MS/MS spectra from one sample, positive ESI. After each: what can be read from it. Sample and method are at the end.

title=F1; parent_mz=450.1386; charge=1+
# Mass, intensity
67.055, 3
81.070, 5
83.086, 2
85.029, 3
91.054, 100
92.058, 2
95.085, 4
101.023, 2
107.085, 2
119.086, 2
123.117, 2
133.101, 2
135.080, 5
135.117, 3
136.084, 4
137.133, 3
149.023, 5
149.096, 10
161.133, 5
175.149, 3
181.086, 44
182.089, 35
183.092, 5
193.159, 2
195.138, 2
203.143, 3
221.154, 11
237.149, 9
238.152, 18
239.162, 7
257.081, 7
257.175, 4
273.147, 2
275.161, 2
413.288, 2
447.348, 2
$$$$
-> Fragments with one fitting formula: 161.133 C12H17+, 149.096 C10H13O+, 135.080 C9H11O+, 91.054 C7H7+. No formula scored well. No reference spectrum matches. Retention 4.0 min.

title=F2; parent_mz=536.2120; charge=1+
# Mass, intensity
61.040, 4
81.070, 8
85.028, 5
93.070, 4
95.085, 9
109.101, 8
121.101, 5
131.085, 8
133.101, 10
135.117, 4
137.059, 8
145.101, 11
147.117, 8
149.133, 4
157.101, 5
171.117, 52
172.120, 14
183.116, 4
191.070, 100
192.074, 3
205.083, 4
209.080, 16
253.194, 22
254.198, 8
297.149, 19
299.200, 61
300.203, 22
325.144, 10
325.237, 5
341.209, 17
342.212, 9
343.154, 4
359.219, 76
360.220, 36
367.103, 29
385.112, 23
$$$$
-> Ion formula probably C26H34NO11+. Confidence 0.59. Retention 4.0 min.
Peak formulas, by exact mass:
- 81.070 C6H9+
- 85.028 C4H5O2+
- 95.085 C7H11+
- 109.101 C8H13+
- 121.101 C9H13+
- 131.085 C10H11+
- 133.101 C10H13+
- 137.059 C8H9O2+
- 145.101 C11H13+
- 147.117 C11H15+
- 149.133 C11H17+
- 157.101 C12H13+
- 171.117 C13H15+
- 191.070 C11H11O3+
- 209.080 C11H13O4+
- 253.194 C19H25+
- 297.149 C19H21O3+
- 299.200 C20H27O2+
- 325.144 C20H21O4+
- 343.154 C20H23O5+
- 367.103 C17H19O9+
- 385.112 C17H21O10+

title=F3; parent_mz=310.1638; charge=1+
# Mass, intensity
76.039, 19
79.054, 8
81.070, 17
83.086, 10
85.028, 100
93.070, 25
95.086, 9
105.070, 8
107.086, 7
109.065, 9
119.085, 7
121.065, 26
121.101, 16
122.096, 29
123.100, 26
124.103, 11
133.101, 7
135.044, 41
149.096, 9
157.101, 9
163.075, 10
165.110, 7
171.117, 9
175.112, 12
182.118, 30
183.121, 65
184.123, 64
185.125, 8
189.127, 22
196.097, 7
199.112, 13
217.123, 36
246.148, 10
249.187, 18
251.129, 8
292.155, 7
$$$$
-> Ion formula probably C16H24NO5+. This scan alone may not settle the call. Confidence 0.88. Retention 4.1 min.
Peak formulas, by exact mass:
- 76.039 C2H6NO2+
- 79.054 C6H7+
- 81.070 C6H9+
- 83.086 C6H11+
- 85.028 C4H5O2+
- 93.070 C7H9+
- 95.086 C7H11+
- 105.070 C8H9+
- 107.086 C8H11+
- 109.065 C7H9O+
- 119.085 C9H11+
- 121.065 C8H9O+
- 121.101 C9H13+
- 122.096 C8H12N+
- 133.101 C10H13+
- 135.044 C8H7O2+
- 149.096 C10H13O+
- 157.101 C12H13+
- 163.075 C10H11O2+
- 171.117 C13H15+
- 175.112 C12H15O+
- 182.118 C10H16NO2+
- 189.127 C13H17O+
- 196.097 C10H14NO3+
- 199.112 C14H15O+
- 217.123 C14H17O2+ (loss of C2H7NO3)
- 246.148 C15H20NO2+ (loss of CH2O2 + H2O)
- 251.129 C14H19O4+ (loss of C2H5NO)
- 292.155 C16H22NO4+ (loss of H2O)

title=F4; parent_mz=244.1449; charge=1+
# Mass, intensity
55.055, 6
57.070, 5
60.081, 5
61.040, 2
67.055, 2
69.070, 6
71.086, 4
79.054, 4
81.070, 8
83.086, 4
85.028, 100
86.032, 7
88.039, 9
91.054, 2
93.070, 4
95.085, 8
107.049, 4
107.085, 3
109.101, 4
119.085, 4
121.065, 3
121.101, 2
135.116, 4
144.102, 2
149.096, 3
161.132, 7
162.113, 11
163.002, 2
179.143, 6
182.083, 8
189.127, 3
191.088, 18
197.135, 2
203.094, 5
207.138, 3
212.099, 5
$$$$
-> Fragments with one fitting formula: 161.132 C12H17+, 95.085 C7H11+, 81.070 C6H9+, 69.070 C5H9+, 55.055 C4H7+. Candidate ion formulas, none certain: C12H23NO2P+ (70% of fragment height). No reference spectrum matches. Retention 4.1 min.

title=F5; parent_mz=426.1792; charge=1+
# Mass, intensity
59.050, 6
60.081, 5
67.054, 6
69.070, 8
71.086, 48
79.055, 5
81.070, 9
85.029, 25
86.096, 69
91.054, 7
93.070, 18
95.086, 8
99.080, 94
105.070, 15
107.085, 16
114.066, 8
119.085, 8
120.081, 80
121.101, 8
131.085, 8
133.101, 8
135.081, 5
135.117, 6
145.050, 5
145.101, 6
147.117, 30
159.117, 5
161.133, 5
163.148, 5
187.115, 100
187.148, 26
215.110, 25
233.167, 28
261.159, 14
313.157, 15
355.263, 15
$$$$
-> Fragments with one fitting formula: 159.117 C12H15+, 147.117 C11H15+, 145.101 C11H13+, 135.117 C10H15+, 133.101 C10H13+, 131.085 C10H11+, 121.101 C9H13+, 120.081 C8H10N+, 119.085 C9H11+, 114.066 C4H8N3O+, 107.085 C8H11+, 105.070 C8H9+, 99.080 C6H11O+, 95.086 C7H11+, 93.070 C7H9+, 91.054 C7H7+, 86.096 C5H12N+, 85.029 C4H5O2+, 81.070 C6H9+, 79.055 C6H7+, 71.086 C5H11+, 69.070 C5H9+, 67.054 C5H7+, 59.050 C3H7O+. No formula scored well. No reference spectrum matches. Retention 4.1 min.

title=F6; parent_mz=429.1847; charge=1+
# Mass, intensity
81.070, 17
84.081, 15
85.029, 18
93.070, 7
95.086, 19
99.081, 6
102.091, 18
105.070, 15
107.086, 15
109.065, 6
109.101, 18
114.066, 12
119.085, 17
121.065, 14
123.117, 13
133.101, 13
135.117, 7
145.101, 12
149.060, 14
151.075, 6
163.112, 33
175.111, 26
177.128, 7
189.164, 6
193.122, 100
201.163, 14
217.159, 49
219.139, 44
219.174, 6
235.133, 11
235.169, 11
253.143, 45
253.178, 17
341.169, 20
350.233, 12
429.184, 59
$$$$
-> C18H34N2NaO4S2+; most likely C18H34N2O4S2 as [M+Na]+. No structure assigned. Likely class: Carboxylic acids and derivatives. This ion alone may not settle the call. Confidence 0.82. Retention 4.2 min.
Peak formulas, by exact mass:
- 81.070 C6H9+
- 84.081 C5H10N+
- 85.029 C4H5O2+
- 93.070 C7H9+
- 95.086 C7H11+
- 99.081 C6H11O+
- 102.091 C5H12NO+
- 105.070 C8H9+
- 107.086 C8H11+
- 109.065 C7H9O+
- 109.101 C8H13+
- 119.085 C9H11+
- 121.065 C8H9O+
- 123.117 C9H15+
- 133.101 C10H13+
- 135.117 C10H15+
- 145.101 C11H13+
- 149.060 C9H9O2+
- 151.075 C9H11O2+
- 163.112 C11H15O+
- 175.111 C12H15O+
- 177.128 C12H17O+
- 189.164 C14H21+
- 193.122 C12H17O2+
- 201.163 C15H21+
- 217.159 C15H21O+
- 219.139 C14H19O2+
- 219.174 C15H23O+
- 235.133 C14H19O3+
- 235.169 C15H23O2+
- 253.143 C14H21O4+
- 253.178 C13H26NaO3+
- 341.169 C15H30N2NaOS2+ (loss of C3H4O3)
- 429.184 C18H34N2NaO4S2+ (precursor)

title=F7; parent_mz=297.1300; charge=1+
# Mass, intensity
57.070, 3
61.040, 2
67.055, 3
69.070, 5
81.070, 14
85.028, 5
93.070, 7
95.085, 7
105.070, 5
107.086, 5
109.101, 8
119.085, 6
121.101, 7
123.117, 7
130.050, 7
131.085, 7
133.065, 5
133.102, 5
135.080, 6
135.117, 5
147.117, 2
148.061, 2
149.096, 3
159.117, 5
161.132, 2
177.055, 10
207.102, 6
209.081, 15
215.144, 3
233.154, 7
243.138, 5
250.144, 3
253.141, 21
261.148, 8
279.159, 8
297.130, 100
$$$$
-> Ion formula probably C13H22NaO6+. This ion alone may not settle the call. Confidence 0.58. Retention 4.2 min.
Peak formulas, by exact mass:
- 57.070 C4H9+
- 67.055 C5H7+
- 69.070 C5H9+
- 81.070 C6H9+
- 85.028 C4H5O2+
- 93.070 C7H9+
- 95.085 C7H11+
- 105.070 C8H9+
- 107.086 C8H11+
- 109.101 C8H13+
- 119.085 C9H11+
- 121.101 C9H13+
- 123.117 C9H15+
- 131.085 C10H11+
- 133.065 C9H9O+
- 133.102 C10H13+
- 135.080 C9H11O+
- 135.117 C10H15+
- 147.117 C11H15+
- 149.096 C10H13O+
- 159.117 C12H15+
- 161.132 C12H17+
- 177.055 C10H9O3+
- 207.102 C12H15O3+ (loss of CH7NaO3)
- 209.081 C11H13O4+ (loss of C2H9NaO2)
- 253.141 C12H22NaO4+ (loss of CO2)
- 297.130 C13H22NaO6+ (precursor)

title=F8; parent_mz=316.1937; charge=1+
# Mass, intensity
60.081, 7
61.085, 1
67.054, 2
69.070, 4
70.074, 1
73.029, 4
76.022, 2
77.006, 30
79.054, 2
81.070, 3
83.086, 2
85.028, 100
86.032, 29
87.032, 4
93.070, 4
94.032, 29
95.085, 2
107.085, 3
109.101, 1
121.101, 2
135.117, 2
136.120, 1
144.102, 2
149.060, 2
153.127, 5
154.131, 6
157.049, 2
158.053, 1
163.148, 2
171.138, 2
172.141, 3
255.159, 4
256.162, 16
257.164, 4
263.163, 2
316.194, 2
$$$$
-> Ion formula probably C16H30NO3S+. The call may need more than this one scan. Confidence 0.55. Retention 4.3 min.
Peak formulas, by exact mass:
- 69.070 C5H9+
- 77.006 C2H5OS+
- 85.028 C4H5O2+
- 153.127 C10H17O+
- 316.194 C16H30NO3S+ (precursor)

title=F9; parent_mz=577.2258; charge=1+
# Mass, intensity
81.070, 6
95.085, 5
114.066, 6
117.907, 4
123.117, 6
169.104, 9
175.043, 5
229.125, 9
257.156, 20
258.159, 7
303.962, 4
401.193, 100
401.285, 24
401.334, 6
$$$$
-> Ion formula probably C27H38NaO12+. Confidence 0.51. Retention 4.4 min.
Peak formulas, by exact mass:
- 81.070 C6H9+
- 95.085 C7H11+
- 123.117 C9H15+
- 401.193 C21H30NaO6+

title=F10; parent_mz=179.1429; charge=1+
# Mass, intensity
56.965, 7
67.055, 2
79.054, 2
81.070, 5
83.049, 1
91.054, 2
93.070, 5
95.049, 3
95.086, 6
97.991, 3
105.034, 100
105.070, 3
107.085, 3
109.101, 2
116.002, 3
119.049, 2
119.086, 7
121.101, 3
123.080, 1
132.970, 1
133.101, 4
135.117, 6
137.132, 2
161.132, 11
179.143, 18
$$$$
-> Composition C12H19O+; not identified further. Possibly formed in the source. Much of the strong signal is not assigned to this ion. Retention 4.5 min.

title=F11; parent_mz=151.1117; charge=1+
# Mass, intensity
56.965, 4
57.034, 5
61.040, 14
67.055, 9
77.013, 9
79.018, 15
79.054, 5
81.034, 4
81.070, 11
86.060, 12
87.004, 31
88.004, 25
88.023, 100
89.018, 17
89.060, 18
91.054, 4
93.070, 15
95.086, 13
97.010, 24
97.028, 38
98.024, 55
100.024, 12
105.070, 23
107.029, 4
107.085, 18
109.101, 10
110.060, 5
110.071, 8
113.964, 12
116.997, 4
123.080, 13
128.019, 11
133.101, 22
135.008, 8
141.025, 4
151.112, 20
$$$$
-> Composition C10H15O+; not identified further. Much of the strong signal is not assigned to this ion. Retention 4.6 min.

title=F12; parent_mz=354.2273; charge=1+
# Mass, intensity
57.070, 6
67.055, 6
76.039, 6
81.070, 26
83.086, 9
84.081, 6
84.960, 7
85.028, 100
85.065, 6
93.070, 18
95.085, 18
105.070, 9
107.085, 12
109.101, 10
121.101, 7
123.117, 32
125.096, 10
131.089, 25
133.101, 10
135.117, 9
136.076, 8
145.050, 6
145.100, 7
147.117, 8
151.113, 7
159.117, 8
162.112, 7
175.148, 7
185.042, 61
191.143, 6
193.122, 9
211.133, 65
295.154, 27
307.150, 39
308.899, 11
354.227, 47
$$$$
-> Ion formula probably C19H32NO5+. Confidence 0.61. Retention 4.7 min.
Peak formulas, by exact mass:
- 57.070 C4H9+
- 67.055 C5H7+
- 76.039 C2H6NO2+
- 81.070 C6H9+
- 83.086 C6H11+
- 84.081 C5H10N+
- 85.028 C4H5O2+
- 85.065 C5H9O+
- 93.070 C7H9+
- 95.085 C7H11+
- 105.070 C8H9+
- 107.085 C8H11+
- 109.101 C8H13+
- 121.101 C9H13+
- 123.117 C9H15+
- 125.096 C8H13O+
- 133.101 C10H13+
- 135.117 C10H15+
- 136.076 C8H10NO+
- 145.050 C6H9O4+
- 145.100 C11H13+
- 147.117 C11H15+
- 151.113 C10H15O+
- 159.117 C12H15+
- 162.112 C7H16NO3+
- 175.148 C13H19+
- 191.143 C13H19O+
- 193.122 C12H17O2+
- 211.133 C12H19O3+
- 295.154 C16H23O5+ (loss of C3H9N)
- 354.227 C19H32NO5+ (precursor)

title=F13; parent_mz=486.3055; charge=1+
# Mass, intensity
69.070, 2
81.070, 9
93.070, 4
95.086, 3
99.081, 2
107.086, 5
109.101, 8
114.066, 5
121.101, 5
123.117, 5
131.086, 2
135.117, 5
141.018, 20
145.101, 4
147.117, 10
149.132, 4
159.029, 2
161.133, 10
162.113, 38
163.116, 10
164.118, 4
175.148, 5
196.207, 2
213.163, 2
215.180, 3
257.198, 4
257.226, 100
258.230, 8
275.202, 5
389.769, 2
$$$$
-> Ion formula probably C25H44NO8+. The call may need more than this one scan. Confidence 0.52. Retention 4.8 min.
Peak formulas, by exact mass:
- 81.070 C6H9+
- 93.070 C7H9+
- 107.086 C8H11+
- 109.101 C8H13+
- 121.101 C9H13+
- 123.117 C9H15+
- 135.117 C10H15+
- 141.018 C6H5O4+
- 147.117 C11H15+
- 161.133 C12H17+
- 162.113 C7H16NO3+
- 175.148 C13H19+
- 257.226 C19H29+
- 275.202 C18H27O2+

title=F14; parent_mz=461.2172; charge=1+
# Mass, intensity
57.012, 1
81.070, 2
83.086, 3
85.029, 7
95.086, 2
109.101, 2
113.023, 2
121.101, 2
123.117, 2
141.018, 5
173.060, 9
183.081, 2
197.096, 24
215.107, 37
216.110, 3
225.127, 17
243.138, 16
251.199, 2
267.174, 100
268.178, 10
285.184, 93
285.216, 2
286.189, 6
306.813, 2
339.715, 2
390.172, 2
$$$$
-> C25H33O8+; most likely C25H32O8 as [M+H]+. No structure assigned. Confidence 0.87. Retention 4.9 min.
Peak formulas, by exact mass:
- 85.029 C4H5O2+
- 141.018 C6H5O4+
- 173.060 C11H9O2+
- 197.096 C14H13O+
- 215.107 C14H15O2+
- 225.127 C16H17O+
- 243.138 C16H19O2+
- 267.174 C19H23O+
- 285.184 C19H25O2+

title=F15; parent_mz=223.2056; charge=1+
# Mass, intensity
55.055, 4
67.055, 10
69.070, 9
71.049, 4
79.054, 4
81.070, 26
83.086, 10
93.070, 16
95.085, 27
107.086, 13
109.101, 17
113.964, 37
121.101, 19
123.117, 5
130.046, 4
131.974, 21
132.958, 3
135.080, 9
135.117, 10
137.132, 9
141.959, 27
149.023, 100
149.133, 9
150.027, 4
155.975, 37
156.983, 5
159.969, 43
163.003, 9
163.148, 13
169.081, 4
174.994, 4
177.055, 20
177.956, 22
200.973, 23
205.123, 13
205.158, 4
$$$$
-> C15H27O+; most likely C15H26O as [M+H]+. No structure assigned. Much of the strong signal is not assigned to this ion. Retention 4.9 min.

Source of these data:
Organism: Homo sapiens
Mass spectrometer: Q Exactive
Method: C18 RP-UHPLC, positive mode, Q Exactive
Material: urine
Title: IIN - Seed Urine Data
Keywords: Urine, Diabetes, Human
